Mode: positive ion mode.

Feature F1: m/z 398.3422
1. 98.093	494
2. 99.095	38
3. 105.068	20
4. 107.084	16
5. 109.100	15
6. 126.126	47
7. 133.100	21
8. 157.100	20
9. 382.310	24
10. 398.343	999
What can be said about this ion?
The ion is C27H44NO+. RT 787 s.

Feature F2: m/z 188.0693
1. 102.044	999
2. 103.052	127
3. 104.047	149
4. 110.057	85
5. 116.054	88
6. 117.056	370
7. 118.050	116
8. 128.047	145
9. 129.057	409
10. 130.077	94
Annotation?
Mass differences fit C2H4O2 to 128.047. Candidate ion formulas, none certain: C11H10NO2+ 0.60. Assuming C11H10NO2+: fragment formulas: 128.047 C9H6N+, 103.052 C8H7+. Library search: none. RT 784 s.

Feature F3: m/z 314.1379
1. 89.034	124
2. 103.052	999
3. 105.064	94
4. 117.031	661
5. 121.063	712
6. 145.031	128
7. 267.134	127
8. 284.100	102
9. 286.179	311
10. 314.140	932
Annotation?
The ion is C18H20NO4+. Much of the strong signal is not assigned to this ion. RT 671 s.

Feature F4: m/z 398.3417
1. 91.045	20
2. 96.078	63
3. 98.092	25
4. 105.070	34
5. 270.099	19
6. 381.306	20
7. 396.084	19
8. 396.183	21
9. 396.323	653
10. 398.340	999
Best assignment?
Tentative composition C27H44NO+. RT 744 s.

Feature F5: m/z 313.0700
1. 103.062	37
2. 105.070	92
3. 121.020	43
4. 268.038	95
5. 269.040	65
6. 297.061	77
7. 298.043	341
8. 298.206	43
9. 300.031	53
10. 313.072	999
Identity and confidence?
Tentative composition C17H13O6+. RT 782 s.
Peak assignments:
m/z 269.040 C15H9O5+ loss of C2H4O
m/z 313.072 C17H13O6+ (precursor)

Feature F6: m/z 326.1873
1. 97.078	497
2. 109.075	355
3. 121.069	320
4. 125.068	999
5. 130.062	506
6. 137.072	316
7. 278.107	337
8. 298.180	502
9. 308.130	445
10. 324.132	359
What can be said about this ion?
No formula scored well. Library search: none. RT 627 s.

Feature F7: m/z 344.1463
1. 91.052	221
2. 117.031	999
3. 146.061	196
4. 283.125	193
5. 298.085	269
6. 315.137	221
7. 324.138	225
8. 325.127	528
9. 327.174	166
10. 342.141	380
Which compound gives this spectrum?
Mass differences fit HF to 324.138. No formula scored well. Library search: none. RT 665 s.

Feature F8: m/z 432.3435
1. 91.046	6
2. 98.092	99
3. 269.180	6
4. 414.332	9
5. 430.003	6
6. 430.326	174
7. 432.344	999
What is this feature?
Tentative composition C27H46NO3+. This scan alone may not settle the call. RT 617 s.

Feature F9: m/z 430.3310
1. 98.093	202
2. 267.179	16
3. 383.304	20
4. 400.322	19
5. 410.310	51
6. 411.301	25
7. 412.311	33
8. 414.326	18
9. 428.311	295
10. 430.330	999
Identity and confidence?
Tentative composition C27H44NO3+. This scan alone may not settle the call. RT 630 s.

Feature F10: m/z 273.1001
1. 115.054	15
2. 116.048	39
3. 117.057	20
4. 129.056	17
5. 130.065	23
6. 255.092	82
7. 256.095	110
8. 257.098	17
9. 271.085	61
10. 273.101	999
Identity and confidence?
Candidate ion formulas, none certain: C10H17N4O3S+ 0.10. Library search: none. RT 668 s.

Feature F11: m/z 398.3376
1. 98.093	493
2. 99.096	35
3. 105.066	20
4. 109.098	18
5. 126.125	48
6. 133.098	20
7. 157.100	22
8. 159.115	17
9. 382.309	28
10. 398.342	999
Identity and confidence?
The ion is C27H44NO+. RT 786 s.

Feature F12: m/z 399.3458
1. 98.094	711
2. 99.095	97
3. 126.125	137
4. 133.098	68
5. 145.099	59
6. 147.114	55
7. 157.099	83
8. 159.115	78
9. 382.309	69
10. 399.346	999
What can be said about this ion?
By mass alone: 126.125 C8H16N+, 98.094 C6H12N+. No formula scored well. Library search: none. RT 776 s.

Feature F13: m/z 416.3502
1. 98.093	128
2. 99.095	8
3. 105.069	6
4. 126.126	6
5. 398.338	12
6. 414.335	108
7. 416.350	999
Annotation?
The ion is C27H46NO2+. RT 661 s.

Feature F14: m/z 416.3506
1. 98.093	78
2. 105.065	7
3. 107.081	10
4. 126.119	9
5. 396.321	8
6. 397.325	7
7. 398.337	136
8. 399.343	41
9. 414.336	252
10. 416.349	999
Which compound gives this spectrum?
C27H46NO2+; most likely C27H45NO2 as [M+H]+. No structure assigned. RT 723 s.

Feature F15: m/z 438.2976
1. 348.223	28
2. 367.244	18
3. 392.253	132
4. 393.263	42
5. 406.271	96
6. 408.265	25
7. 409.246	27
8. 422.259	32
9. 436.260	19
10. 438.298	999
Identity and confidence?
Mass differences fit CH4O to 406.271, C2H6O to 392.253. No formula scored well. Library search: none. RT 744 s.

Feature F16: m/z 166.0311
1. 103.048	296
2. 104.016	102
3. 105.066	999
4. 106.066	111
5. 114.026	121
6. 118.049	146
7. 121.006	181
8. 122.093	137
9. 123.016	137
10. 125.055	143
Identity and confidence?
By mass alone: 103.048 C3H7N2O2+. No formula scored well. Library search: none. RT 753 s.

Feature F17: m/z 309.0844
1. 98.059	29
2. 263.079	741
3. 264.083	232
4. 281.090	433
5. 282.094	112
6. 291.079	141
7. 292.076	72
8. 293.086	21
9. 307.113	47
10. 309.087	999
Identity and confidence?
Mass differences fit CO to 281.090, CH2O2 to 263.079. Candidate ion formulas, none certain: C15H12F3N2O2+ 0.48; C12H13N4O6+ 0.34. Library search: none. RT 716 s.

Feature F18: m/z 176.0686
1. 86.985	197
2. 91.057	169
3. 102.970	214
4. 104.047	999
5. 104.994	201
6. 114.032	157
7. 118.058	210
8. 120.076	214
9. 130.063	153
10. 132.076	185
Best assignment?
Tentative composition C10H10NO2+. This scan alone may not settle the call. Much of the strong signal is not assigned to this ion. RT 602 s.

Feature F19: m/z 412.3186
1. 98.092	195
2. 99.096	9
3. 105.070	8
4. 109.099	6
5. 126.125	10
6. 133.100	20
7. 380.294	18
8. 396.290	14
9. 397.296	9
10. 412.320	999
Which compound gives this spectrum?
The ion is C27H42NO2+. RT 669 s.

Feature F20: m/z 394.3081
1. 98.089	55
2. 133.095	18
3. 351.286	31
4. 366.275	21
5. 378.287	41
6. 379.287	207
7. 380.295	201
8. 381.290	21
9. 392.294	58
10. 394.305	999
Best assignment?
Mass differences fit C2H4 to 366.275. By mass alone: 133.095 C5H13N2O2+. Candidate ion formulas, none certain: C27H40NO+ 0.30; C20H45NO4P+ 0.27. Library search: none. RT 717 s.

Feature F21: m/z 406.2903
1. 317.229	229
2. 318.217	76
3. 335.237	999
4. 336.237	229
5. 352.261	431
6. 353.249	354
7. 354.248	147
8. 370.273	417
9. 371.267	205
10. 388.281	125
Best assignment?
Tentative composition C24H40NO4+. RT 785 s.
Candidates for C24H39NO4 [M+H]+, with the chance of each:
0.18 CC(CCC(N)=O)C1CCC2C3C(=O)CC4CC(O)CCC4(C)C3CC(O)C12C (in silico)
0.82 not listed
Peak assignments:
m/z 335.237 C24H31O+ loss of H9NO3
m/z 352.261 C24H34NO+ loss of 3 H2O
m/z 353.249 C24H33O2+ loss of 2 H2O + NH3
m/z 370.273 C24H36NO2+ loss of 2 H2O
m/z 388.281 C24H38NO3+ loss of H2O

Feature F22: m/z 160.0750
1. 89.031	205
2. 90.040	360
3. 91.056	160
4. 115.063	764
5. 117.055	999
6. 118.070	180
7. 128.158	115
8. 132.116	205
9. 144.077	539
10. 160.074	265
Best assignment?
Tentative composition C10H10NO+. Much of the strong signal is not assigned to this ion. RT 638 s.

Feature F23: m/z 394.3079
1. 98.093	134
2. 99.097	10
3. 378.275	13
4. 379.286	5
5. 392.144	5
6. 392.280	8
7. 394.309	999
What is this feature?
The ion is C27H40NO+. RT 752 s.

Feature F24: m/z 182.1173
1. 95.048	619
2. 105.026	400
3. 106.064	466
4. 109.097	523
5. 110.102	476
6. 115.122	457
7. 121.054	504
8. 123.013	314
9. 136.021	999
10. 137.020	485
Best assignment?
Tentative composition C10H16NO2+. Much of the strong signal is not assigned to this ion. RT 749 s.

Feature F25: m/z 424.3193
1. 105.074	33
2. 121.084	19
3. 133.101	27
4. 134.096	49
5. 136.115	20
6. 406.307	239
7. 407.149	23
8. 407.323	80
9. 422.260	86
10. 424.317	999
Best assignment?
Mass differences fit H2O to 406.307. By mass alone: 121.084 C5H13O3+. No formula scored well. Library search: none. RT 741 s.

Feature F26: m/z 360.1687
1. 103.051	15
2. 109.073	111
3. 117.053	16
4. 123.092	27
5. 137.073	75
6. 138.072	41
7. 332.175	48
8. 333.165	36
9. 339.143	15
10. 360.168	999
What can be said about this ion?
By mass alone: 123.092 C7H11N2+, 117.053 C5H9O3+. No formula scored well. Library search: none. RT 696 s.

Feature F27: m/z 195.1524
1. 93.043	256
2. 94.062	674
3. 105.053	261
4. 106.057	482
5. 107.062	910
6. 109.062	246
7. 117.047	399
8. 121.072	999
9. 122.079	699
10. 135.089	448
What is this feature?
No formula scored well. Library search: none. RT 702 s.

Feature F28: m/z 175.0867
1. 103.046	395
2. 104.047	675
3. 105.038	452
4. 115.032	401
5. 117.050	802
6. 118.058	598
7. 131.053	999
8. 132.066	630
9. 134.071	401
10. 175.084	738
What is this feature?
Tentative composition C10H11N2O+. This scan alone may not settle the call. Much of the strong signal is not assigned to this ion. RT 649 s.

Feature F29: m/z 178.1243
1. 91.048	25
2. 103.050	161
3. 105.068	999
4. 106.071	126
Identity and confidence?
Candidate ion formulas, none certain: C11H16NO+ 0.35. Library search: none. RT 711 s.

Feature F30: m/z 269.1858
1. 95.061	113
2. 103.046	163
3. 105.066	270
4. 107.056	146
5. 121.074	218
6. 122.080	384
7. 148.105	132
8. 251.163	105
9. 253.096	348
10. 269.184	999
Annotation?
By mass alone: 122.080 C4H12NO3+, 95.061 C5H7N2+. No formula scored well. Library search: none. RT 662 s.

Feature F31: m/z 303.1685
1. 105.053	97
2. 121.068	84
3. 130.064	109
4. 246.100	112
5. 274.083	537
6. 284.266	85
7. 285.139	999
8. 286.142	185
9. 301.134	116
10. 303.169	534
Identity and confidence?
By mass alone: 105.053 C4H9O3+. No formula scored well. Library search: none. RT 666 s.

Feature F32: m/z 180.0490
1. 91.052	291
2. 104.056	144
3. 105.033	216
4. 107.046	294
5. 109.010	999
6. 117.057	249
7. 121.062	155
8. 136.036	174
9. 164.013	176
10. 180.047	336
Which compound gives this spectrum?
Candidate ion formulas, none certain: C9H10NOS+ 0.64. Top candidate: [M+H]+ of C9H9NOS. Assuming C9H10NOS+: assigned ions: 109.010 C6H5S+, 105.033 C7H5O+, 91.052 C7H7+. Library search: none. RT 740 s.

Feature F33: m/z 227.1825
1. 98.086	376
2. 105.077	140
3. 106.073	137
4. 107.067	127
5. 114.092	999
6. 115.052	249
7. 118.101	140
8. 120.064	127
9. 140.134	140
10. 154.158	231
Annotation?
No formula scored well. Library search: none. RT 661 s.

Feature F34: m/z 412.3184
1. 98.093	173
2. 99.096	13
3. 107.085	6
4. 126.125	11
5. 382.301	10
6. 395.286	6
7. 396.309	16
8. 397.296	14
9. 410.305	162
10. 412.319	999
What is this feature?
The ion is C27H42NO2+. RT 704 s.

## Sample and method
Organism or sample type: Bacillus velezensis
MS platform: micrOTOF-Q II
Study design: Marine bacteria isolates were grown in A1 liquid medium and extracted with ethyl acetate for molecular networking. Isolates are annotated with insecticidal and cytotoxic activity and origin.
Extract: ethyl acetate
Medium: A1 liquid medium
Material: bacterial culture extract
Method: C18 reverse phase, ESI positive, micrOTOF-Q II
Insecticidal activity class: C
Study: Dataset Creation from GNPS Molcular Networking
Tags: Marine, Bacteria
MassIVE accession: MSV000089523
